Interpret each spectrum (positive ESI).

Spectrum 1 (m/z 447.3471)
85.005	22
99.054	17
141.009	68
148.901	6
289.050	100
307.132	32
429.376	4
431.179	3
Tentative composition C28H47O4+. A better scan would help confirm this. Much of the strong signal is not assigned to this ion. Elutes at 80.3 min.

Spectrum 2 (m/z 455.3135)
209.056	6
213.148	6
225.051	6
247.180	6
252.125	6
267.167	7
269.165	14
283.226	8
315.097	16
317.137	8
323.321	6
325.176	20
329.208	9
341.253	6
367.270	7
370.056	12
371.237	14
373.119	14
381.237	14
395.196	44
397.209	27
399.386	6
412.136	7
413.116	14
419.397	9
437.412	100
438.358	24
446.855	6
Tentative composition C27H44NaO4+. Another ion of the same compound would help confirm this. Elutes at 80.0 min.

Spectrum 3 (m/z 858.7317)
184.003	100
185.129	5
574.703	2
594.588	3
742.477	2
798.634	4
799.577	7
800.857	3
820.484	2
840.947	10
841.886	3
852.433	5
Tentative composition C50H101NO7P+. Another ion of the same compound would help confirm this. Elutes at 79.9 min.

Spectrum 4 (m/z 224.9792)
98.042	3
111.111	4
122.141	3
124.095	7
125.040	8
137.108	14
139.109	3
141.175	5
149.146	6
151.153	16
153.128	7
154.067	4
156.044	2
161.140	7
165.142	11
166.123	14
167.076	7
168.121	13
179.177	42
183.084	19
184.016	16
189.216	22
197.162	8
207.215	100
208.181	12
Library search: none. Formula: undetermined. Elutes at 80.6 min.

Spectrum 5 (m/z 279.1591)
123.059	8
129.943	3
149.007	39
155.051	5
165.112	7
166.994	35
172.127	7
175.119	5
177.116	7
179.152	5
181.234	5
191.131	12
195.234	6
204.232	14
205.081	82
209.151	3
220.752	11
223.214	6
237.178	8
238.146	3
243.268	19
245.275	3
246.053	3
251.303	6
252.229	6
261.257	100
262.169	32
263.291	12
Tentative composition C16H23O4+. Much of the strong signal is not assigned to this ion. Elutes at 80.3 min.

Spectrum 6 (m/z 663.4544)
439.203	14	C26H32O4P+
495.266	100	C30H40O4P+
551.329	69	C34H48O4P+
607.392	19	C38H56O4P+ (loss of C4H8)
663.453	2	precursor
[M+H]+ of C42H63O4P; best candidate, uncertain: Tris(2,4-di-tert-butylphenyl)phosphate, CC(C)(C)c1ccc(OP(=O)(Oc2ccc(C(C)(C)C)cc2C(C)(C)C)Oc2ccc(C(C)(C)C)cc2C(C)(C)C)c(C(C)(C)C)c1. (p = 0.54). Elutes at 80.5 min.
Possible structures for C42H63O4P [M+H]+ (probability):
  Tris(2,4-di-tert-butylphenyl)phosphate, CC(C)(C)c1ccc(OP(=O)(Oc2ccc(C(C)(C)C)cc2C(C)(C)C)Oc2ccc(C(C)(C)C)cc2C(C)(C)C)c(C(C)(C)C)c1: 54%
  tris(3,5-ditert-butylphenyl) phosphate, CC(C)(C)c1cc(OP(=O)(Oc2cc(C(C)(C)C)cc(C(C)(C)C)c2)Oc2cc(C(C)(C)C)cc(C(C)(C)C)c2)cc(C(C)(C)C)c1: 4%
  other: 42%

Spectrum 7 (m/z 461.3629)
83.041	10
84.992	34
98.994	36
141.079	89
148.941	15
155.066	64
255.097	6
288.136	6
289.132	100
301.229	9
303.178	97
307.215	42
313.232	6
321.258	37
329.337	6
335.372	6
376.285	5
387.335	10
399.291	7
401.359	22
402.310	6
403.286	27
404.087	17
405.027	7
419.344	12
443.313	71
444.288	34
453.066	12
Tentative composition C29H49O4+. A better scan would help confirm this. Much of the strong signal is not assigned to this ion. Elutes at 80.0 min.

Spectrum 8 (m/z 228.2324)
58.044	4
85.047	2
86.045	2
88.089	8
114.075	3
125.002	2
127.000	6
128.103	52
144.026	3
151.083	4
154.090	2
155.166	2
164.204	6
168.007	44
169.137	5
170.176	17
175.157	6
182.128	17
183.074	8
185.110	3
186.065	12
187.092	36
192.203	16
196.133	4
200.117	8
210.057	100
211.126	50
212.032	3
Tentative composition C14H30NO+. Much of the strong signal is not assigned to this ion. Elutes at 80.1 min.

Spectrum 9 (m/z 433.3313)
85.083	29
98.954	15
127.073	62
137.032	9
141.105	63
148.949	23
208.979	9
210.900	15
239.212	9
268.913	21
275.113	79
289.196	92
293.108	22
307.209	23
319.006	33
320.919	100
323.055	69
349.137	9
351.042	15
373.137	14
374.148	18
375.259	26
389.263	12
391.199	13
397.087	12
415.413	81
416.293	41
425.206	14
Tentative composition C27H45O4+. Much of the strong signal is not assigned to this ion. Elutes at 80.4 min.

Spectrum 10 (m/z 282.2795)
95.085	8	C7H11+
97.065	4	C6H9O+
97.101	14	C7H13+
100.076	6	C5H10NO+
109.101	7	C8H13+
111.081	5	C7H11O+
111.117	10	C8H15+
114.091	11	C6H12NO+
121.101	7	C9H13+
123.117	5	C9H15+
125.096	5	C8H13O+
128.107	9	C7H14NO+
135.117	11	C10H15+
139.112	5	C9H15O+
142.123	7	C8H16NO+
149.133	11	C11H17+
153.128	4	C10H17O+
156.139	5	C9H18NO+
163.148	7
170.154	4	C10H20NO+
177.164	5
184.170	4	C11H22NO+ (loss of C7H14)
191.180	5
198.185	4	C12H24NO+ (loss of C6H12)
212.201	3	C13H26NO+ (loss of C5H10)
247.243	36	C18H31+ (loss of H2O + NH3)
265.253	32	C18H33O+ (loss of NH3)
282.280	100	precursor
Tentatively the lipid FA 18:1 amide (C18H35NO, [M+H]+). (p = 0.61). Elutes at 80.5 min.

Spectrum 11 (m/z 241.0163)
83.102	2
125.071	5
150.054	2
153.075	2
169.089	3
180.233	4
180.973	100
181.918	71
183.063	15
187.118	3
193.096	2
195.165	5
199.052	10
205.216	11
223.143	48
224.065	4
Likely inorganic or metal-containing ion. (p = 0.80). Elutes at 80.2 min.

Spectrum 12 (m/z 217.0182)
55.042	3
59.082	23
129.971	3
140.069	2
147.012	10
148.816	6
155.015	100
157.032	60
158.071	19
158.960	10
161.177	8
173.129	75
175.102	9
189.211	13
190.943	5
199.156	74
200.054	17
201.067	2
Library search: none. Formula: undetermined. Elutes at 79.8 min.

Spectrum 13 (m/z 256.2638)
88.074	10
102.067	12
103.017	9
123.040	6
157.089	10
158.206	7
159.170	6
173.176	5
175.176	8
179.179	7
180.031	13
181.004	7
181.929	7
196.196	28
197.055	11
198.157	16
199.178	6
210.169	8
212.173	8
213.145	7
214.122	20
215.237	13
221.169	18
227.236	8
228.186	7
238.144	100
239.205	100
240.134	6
Tentative composition C16H34NO+. Elutes at 80.5 min.

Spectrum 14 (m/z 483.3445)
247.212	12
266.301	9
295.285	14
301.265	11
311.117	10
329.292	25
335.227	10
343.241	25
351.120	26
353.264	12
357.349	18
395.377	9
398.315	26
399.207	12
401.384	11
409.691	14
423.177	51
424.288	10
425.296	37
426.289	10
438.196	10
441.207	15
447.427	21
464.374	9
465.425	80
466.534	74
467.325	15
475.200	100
Ion formula C29H48NaO4+; adduct and structure open. A better scan would help confirm this. Elutes at 80.0 min.

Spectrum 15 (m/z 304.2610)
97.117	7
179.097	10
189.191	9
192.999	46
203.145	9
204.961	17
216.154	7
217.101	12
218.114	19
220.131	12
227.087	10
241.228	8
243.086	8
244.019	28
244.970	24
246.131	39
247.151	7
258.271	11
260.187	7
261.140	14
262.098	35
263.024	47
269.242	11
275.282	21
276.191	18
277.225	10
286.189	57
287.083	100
Ion formula C18H35NNaO+; adduct and structure open. Another ion of the same compound would help confirm this. Much of the strong signal is not assigned to this ion. Elutes at 79.9 min.

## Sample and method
Organism: Homo sapiens
Instrument: LTQ Orbitrap Velos
Time: 3 hours
Material: Calu-3 2B4 cells
Method: lipidomics, positive mode
Treatment: icMERS-CoV infection
Project: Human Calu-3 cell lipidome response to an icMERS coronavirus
